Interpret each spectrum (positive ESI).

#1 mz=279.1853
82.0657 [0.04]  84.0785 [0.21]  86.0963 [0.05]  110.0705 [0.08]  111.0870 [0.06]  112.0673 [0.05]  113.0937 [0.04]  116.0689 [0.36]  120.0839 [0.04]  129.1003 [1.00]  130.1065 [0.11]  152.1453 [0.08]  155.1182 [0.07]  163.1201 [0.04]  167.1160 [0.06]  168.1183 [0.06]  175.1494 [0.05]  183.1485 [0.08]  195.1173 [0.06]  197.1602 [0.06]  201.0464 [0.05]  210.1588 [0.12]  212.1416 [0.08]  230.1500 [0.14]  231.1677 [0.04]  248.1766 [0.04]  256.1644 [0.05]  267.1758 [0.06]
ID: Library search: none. Formula: undetermined. Fragments with one fitting formula: 116.0689 C5H10NO2+, 86.0963 C5H12N+. Observed at 2.6 min.

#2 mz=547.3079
86.0954 [0.13](C5H12N+)  101.1070 [0.07](C5H13N2+)  110.0728 [0.07]  130.0474 [0.20]  142.1170 [0.07]  147.0730 [0.23]  169.1080 [0.08](C7H13N4O+)  173.1274 [1.00](C8H17N2O2+)  174.1301 [0.11]  187.0728 [0.08]  199.0737 [0.10](C13H11O2+)  199.1093 [0.12]  201.1223 [0.85](C9H17N2O3+)  215.1342 [0.08]  216.0988 [0.08]  217.0816 [0.13]  227.1095 [0.16]  229.1088 [0.08]  234.1059 [0.67]  243.1327 [0.10]  246.1195 [0.06](C8H16N5O4+)  258.1092 [0.07]  314.2036 [0.09]  347.1858 [0.08]  443.2043 [0.07]  494.0023 [0.08]  532.2484 [0.30]  547.3019 [0.06](C23H43N6O9+ precursor)
ID: Likely formula C23H42N6O9 ([M+H]+, ion C23H43N6O9+). A better scan would help confirm this. Observed at 2.6 min.

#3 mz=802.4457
147.0708 [0.05]  183.1507 [0.03]  244.1275 [1.00]  245.1319 [0.13]  261.1230 [0.10]  281.1946 [0.05]  299.2066 [0.11](C14H27N4O3+)  396.2623 [0.03]  407.1926 [0.08]  408.1938 [0.04]  504.2416 [0.29]  505.2542 [0.07]  531.3334 [0.04]  559.3254 [0.19]  560.3287 [0.05]  603.3060 [0.05]  802.4440 [0.72](C38H60N9O10+ precursor)
ID: [M+H]+ of C38H59N9O10; a weak lead is CC(NC(=O)C(N)CCCCN)C(=O)NC(C(=O)N1CCCC1C(=O)NC(Cc1ccc(O)cc1)C(=O)N1CCCC1C(=O)NC(CCC(N)=O)C(=O)O)C(C)C or something close to it. Likely class: Carboxylic acids and derivatives. Observed at 2.6 min.
Possible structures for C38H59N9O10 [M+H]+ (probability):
  0.51 CC(NC(=O)C(N)CCCCN)C(=O)NC(C(=O)N1CCCC1C(=O)NC(Cc1ccc(O)cc1)C(=O)N1CCCC1C(=O)NC(CCC(N)=O)C(=O)O)C(C)C
  0.04 CC(N)C(=O)NC(CCCCN)C(=O)NC(C(=O)N1CCCC1C(=O)NC(Cc1ccc(O)cc1)C(=O)N1CCCC1C(=O)NC(CCC(N)=O)C(=O)O)C(C)C (in silico)
  0.45 something else

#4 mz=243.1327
84.0438 [1.00](C4H6NO+ (C7H13NO3 lost))  85.0490 [0.07]  85.9855 [0.05](C2NO3+ (C9H19NO lost))  86.0952 [0.31](C5H12N+ (C6H7NO4 lost))  102.0580 [0.05]  120.0603 [0.04]  120.0803 [0.14](C8H10N+ (C3H9NO4 lost))  122.0887 [0.05]  124.1058 [0.05]  129.0710 [0.09]  132.0989 [0.20]  165.0226 [0.07]  189.0511 [0.05]  197.1251 [0.20]  198.1369 [0.05]  216.0463 [0.05]
ID: Likely formula C11H18N2O4 ([M+H]+, ion C11H19N2O4+). Likely class: Carboxylic acids and derivatives. A better scan would help confirm this. Observed at 2.6 min.
Possible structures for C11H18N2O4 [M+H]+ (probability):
  0.16 Pyroglutamylleucine, CC(C)CC(NC(=O)C1CCC(=O)N1)C(=O)O
  0.04 PyroglutamylIsoleucine, CCC(C)C(NC(=O)C1CCC(=O)N1)C(=O)O
  0.80 something else

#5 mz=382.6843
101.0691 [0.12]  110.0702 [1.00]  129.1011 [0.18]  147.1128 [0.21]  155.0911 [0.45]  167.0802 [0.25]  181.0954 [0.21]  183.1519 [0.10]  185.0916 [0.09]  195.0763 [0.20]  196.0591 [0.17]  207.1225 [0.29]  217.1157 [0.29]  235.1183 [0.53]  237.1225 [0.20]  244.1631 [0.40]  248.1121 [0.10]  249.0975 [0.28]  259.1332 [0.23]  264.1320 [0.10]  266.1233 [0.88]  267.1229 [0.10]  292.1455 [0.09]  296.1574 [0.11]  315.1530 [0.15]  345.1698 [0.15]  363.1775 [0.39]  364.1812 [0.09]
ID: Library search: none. Formula: undetermined. Fragments with one fitting formula: 101.0691 C4H9N2O+. Observed at 2.7 min.

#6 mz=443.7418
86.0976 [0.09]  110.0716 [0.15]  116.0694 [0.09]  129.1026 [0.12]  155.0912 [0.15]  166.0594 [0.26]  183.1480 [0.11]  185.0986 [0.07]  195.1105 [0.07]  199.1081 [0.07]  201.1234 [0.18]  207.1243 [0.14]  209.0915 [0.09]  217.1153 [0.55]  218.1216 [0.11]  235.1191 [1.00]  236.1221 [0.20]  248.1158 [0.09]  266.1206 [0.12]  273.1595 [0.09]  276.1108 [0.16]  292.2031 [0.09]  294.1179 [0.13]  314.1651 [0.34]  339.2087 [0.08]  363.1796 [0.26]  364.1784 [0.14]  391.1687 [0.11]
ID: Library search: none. Formula: undetermined. Fragments with one fitting formula: 129.1026 C6H13N2O+, 116.0694 C5H10NO2+. Observed at 2.7 min.

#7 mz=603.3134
136.0741 [0.07](C8H10NO+)  147.0751 [0.11](C5H11N2O3+)  169.1324 [0.10](C9H17N2O+)  197.1265 [0.15](C10H17N2O2+)  227.1015 [0.05]  233.1263 [0.07](C13H17N2O2+)  244.1273 [1.00](C10H18N3O4+)  245.1313 [0.12]  261.1207 [0.06]  360.1905 [0.05](C19H26N3O4+)  407.1911 [0.11]  408.1939 [0.04]  504.2464 [0.06]  603.3127 [0.27](C29H43N6O8+ precursor)
ID: [M+H]+ of C29H42N6O8; probably CC(C)C(N)C(=O)N1CCCC1C(=O)NC(Cc1ccc(O)cc1)C(=O)N1CCCC1C(=O)NC(CCC(N)=O)C(=O)O or a near isomer. Observed at 2.8 min.
Possible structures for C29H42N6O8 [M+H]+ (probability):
  0.80 CC(C)C(N)C(=O)N1CCCC1C(=O)NC(Cc1ccc(O)cc1)C(=O)N1CCCC1C(=O)NC(CCC(N)=O)C(=O)O
  0.20 something else

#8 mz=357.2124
84.0443 [0.09](C4H6NO+)  84.0804 [0.11](C5H10N+)  102.0551 [0.06](C4H8NO2+)  110.0720 [0.07]  115.0861 [0.22](C5H11N2O+)  129.1014 [1.00](C6H13N2O+)  130.0513 [0.13]  130.0993 [0.12]  148.0605 [0.10](C5H10NO4+)  169.1299 [0.06]  181.0946 [0.06]  181.1342 [0.23](C10H17N2O+ (C6H12N2O4 lost))  183.1487 [0.33](C10H19N2O+ (C6H10N2O4 lost))  195.1124 [0.06](C10H15N2O2+ (C6H14N2O3 lost))  196.1430 [0.05](C10H18N3O+ (C6H11NO4 lost))  197.1271 [0.18](C10H17N2O2+ (C6H12N2O3 lost))  198.1230 [0.23](C9H16N3O2+ (C7H13NO3 lost))  201.1219 [0.09](C9H17N2O3+ (C7H12N2O2 lost))  210.1601 [0.13](C11H20N3O+ (C5H9NO4 lost))  211.1422 [0.06](C11H19N2O2+ (C5H10N2O3 lost))  214.1540 [0.09](C10H20N3O2+ (C6H9NO3 lost))  223.1090 [0.06]  226.1167 [0.76](C10H16N3O3+ (C6H13NO2 lost))  227.1214 [0.06]  228.1656 [0.09]  294.1804 [0.13](C15H24N3O3+ (CH5NO2 lost))  311.2081 [0.08](C15H27N4O3+ (CH2O2 lost))  342.2443 [0.06]
ID: Likely formula C16H28N4O5 ([M+H]+, ion C16H29N4O5+). Observed at 2.8 min.
Possible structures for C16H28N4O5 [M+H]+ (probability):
  0.16 Pro-Gln-Ile, CCC(C)C(NC(=O)C(CCC(N)=O)NC(=O)C1CCCN1)C(=O)O
  0.84 something else

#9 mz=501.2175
84.0425 [0.08]  86.0944 [0.07]  102.0540 [0.39](C4H8NO2+)  129.0645 [0.04](C5H9N2O2+)  130.0476 [0.23]  141.0658 [0.05](C6H9N2O2+)  148.0598 [0.32](C5H10NO4+)  149.0590 [0.03]  195.0761 [0.11](C9H11N2O3+)  197.1265 [1.00](C10H17N2O2+)  198.1297 [0.14]  213.0853 [0.09](C9H13N2O4+)  223.0724 [0.05]  225.1205 [0.18](C11H17N2O3+)  241.0805 [0.54](C10H13N2O5+)  242.0824 [0.07]  243.0878 [0.03]  245.1126 [0.04]  259.0903 [0.61](C10H15N2O6+)  260.0956 [0.06]  277.0995 [0.04]  326.1718 [0.04]  354.1608 [0.06]
ID: Likely formula C21H32N4O10 ([M+H]+, ion C21H33N4O10+). Observed at 2.9 min.
Possible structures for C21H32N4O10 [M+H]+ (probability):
  0.08 CC(C)CC(NC(=O)C1CCC(=O)N1)C(=O)NC(CCC(=O)O)C(=O)NC(CCC(=O)O)C(=O)O (in silico)
  0.07 CCC(C)C(NC(=O)C1CCC(=O)N1)C(=O)NC(CCC(=O)O)C(=O)NC(CCC(=O)O)C(=O)O (in silico)
  0.85 something else

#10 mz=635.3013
129.0969 [0.10]  136.0738 [0.60]  181.0939 [0.59]  182.0970 [0.13]  201.1198 [0.11]  203.0822 [0.17](C11H11N2O2+)  209.0898 [0.23]  215.1365 [1.00]  216.1384 [0.31]  228.1286 [0.15](C5H18N5O5+)  241.0769 [0.12]  244.1277 [0.24](C10H18N3O4+)  258.0763 [0.11]  258.1082 [0.11](C10H16N3O5+)  259.0889 [0.10]  275.1113 [0.12]  292.1285 [0.50](C14H18N3O4+)  293.1323 [0.17]  314.1722 [0.12]  315.1697 [0.10](C18H23N2O3+)  326.1700 [0.14](C15H24N3O5+)  341.1836 [0.21](C20H25N2O3+)  344.1812 [0.30]  355.1696 [0.11]  404.1425 [0.12]  421.1695 [0.19](C19H25N4O7+)  422.1754 [0.17]  430.2029 [0.12]
ID: Likely formula C29H42N6O10 ([M+H]+, ion C29H43N6O10+). Observed at 2.9 min.
Possible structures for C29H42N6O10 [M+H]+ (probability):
  0.21 CC(C)C(NC(=O)C1CCCN1C(=O)C(CCC(=O)O)NC(=O)C(CCC(N)=O)NC(=O)C(N)Cc1ccc(O)cc1)C(=O)O (in silico)
  0.79 something else

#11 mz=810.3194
129.0992 [0.18]  171.0747 [0.49](C7H11N2O3+)  199.0668 [0.16]  217.0823 [0.26]  219.0796 [0.81]  229.1187 [0.55]  231.0957 [0.34]  247.0742 [1.00]  247.1281 [0.28]  261.0857 [0.21]  282.1046 [0.20]  300.1194 [0.45]  318.1303 [0.25]  348.1715 [0.35]  376.1159 [0.84]  377.1185 [0.16]  399.1894 [0.25]  417.1424 [0.15]  429.1747 [0.23]  435.2076 [0.18]  445.1427 [0.33]  463.1524 [0.46]  528.1777 [0.23]  529.1821 [0.23]  546.1906 [0.41]  657.2222 [0.14]  675.2408 [0.44]  694.2466 [0.14]
ID: Best ion formula, uncertain: C31H52N7O16S+. Observed at 2.9 min.
Possible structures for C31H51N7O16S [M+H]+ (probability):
  0.12 CSCCC(NC(=O)C(N)CC(=O)O)C(=O)NC(CCC(=O)O)C(=O)NC(CO)C(=O)NC(C(=O)NC(CCC(=O)O)C(=O)NC(C(=O)O)C(C)C)C(C)O (in silico)
  0.88 something else

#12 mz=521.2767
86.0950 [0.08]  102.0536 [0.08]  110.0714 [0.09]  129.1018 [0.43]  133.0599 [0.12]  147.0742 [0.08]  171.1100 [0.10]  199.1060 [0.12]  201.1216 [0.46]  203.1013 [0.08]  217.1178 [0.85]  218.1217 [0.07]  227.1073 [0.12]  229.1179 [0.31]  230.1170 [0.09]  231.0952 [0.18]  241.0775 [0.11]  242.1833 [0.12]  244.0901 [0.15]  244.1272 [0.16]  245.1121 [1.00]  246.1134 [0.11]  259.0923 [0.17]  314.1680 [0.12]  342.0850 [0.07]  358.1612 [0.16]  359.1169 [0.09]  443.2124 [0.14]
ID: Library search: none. Formula: undetermined. Fragments with one fitting formula: 102.0536 C4H8NO2+, 86.0950 C5H12N+. Observed at 2.9 min.

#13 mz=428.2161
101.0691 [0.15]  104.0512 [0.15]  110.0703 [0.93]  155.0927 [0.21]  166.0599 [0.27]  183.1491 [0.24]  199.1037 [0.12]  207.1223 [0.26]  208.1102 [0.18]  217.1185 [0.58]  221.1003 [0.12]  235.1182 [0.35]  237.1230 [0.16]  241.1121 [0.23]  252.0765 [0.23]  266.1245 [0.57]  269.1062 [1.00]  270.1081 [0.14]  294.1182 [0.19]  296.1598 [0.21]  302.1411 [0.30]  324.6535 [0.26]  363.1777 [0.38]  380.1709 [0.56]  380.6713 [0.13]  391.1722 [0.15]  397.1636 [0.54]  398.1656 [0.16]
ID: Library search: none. Formula: undetermined. Fragments with one fitting formula: 101.0691 C4H9N2O+. Observed at 2.9 min.

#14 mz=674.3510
147.0744 [0.08]  227.1004 [0.03]  233.1271 [0.13](C13H17N2O2+)  244.1283 [1.00]  245.1304 [0.12]  261.1217 [0.08](C14H17N2O3+)  268.1659 [0.05]  407.1898 [0.04]  504.2461 [0.17]  505.2498 [0.05]
ID: [M+H]+ of C32H47N7O9; a weak lead is CC(N)C(=O)NC(C(=O)N1CCCC1C(=O)NC(Cc1ccc(O)cc1)C(=O)N1CCCC1C(=O)NC(CCC(N)=O)C(=O)O)C(C)C or something close to it. Observed at 3.0 min.
Possible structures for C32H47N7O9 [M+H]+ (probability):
  0.51 CC(N)C(=O)NC(C(=O)N1CCCC1C(=O)NC(Cc1ccc(O)cc1)C(=O)N1CCCC1C(=O)NC(CCC(N)=O)C(=O)O)C(C)C
  0.49 something else

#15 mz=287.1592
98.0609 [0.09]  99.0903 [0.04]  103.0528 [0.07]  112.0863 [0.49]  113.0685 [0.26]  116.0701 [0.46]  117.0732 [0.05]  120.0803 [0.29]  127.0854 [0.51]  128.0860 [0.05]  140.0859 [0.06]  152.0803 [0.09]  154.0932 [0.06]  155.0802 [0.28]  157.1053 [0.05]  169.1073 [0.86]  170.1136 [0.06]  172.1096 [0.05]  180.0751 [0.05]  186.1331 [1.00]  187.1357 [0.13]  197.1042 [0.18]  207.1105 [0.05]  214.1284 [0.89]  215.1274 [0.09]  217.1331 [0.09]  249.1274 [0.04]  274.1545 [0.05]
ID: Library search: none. Formula: undetermined. Fragments with one fitting formula: 120.0803 C8H10N+, 116.0701 C5H10NO2+, 98.0609 C5H8NO+. Possible markers: 120.0803 (phenylalanine immonium). Observed at 3.1 min.

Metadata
Source: Staphylococcus aureus
MS platform: impact
Run details: time: 1.50 h; method: positive polarity, MS2; strain: D592; medium: RPMI + 10% LB
Project: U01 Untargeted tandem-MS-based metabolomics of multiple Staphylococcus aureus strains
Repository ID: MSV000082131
